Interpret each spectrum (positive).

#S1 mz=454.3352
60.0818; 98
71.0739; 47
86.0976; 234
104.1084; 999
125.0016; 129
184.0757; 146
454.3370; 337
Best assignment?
Low-mass fragments fit 104.1084 C5H14NO+, 86.0976 C5H12N+, 60.0818 C3H10N+. Commonly read as 104.1084 (choline), though other structures fit. Elutes at 7.2 min.

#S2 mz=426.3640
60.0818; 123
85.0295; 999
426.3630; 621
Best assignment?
Low-mass fragments fit 85.0295 C4H5O2+, 60.0818 C3H10N+. Commonly read as 85.0295 (the acylcarnitine marker), though other structures fit. Elutes at 7.3 min.

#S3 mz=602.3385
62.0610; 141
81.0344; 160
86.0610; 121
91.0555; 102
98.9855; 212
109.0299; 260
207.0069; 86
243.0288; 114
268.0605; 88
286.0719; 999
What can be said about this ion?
Best ion formula, uncertain: C27H54O12P+. The selected precursor is its M+1 isotope peak. Elutes at 7.3 min.

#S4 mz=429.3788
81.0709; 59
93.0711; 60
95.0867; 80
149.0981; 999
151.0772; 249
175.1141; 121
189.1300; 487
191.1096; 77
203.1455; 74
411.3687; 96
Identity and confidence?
Low-mass fragments fit 95.0867 C7H11+, 93.0711 C7H9+, 81.0709 C6H9+. Elutes at 7.3 min.

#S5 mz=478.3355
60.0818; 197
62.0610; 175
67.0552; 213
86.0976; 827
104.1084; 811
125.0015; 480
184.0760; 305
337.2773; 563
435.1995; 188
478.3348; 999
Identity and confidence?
Low-mass fragments fit 86.0976 C5H12N+, 67.0552 C5H7+, 62.0610 C2H8NO+, 60.0818 C3H10N+. Elutes at 7.4 min.

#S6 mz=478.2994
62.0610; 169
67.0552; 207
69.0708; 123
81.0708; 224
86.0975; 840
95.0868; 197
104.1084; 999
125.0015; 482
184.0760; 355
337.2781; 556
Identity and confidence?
Precursor loses C2H8NO4P to 337.2781. Low-mass fragments fit 104.1084 C5H14NO+, 95.0868 C7H11+, 86.0975 C5H12N+, 81.0708 C6H9+, 69.0708 C5H9+, 67.0552 C5H7+, 62.0610 C2H8NO+. Commonly read as 104.1084 (choline), though other structures fit. Elutes at 7.4 min.

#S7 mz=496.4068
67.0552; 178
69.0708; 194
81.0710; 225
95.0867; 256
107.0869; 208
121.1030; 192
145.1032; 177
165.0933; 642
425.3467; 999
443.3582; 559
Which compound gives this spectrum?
Low-mass fragments fit 107.0869 C8H11+, 95.0867 C7H11+, 81.0710 C6H9+, 69.0708 C5H9+, 67.0552 C5H7+. Elutes at 7.4 min.

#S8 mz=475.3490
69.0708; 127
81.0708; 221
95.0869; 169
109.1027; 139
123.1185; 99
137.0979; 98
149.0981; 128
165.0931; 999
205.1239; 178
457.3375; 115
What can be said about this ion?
Precursor loses H2O to 457.3375. Low-mass fragments fit 95.0869 C7H11+, 81.0708 C6H9+, 69.0708 C5H9+. Elutes at 7.4 min.

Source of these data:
Sample origin: Mus musculus
MS platform: Q Exactive
Study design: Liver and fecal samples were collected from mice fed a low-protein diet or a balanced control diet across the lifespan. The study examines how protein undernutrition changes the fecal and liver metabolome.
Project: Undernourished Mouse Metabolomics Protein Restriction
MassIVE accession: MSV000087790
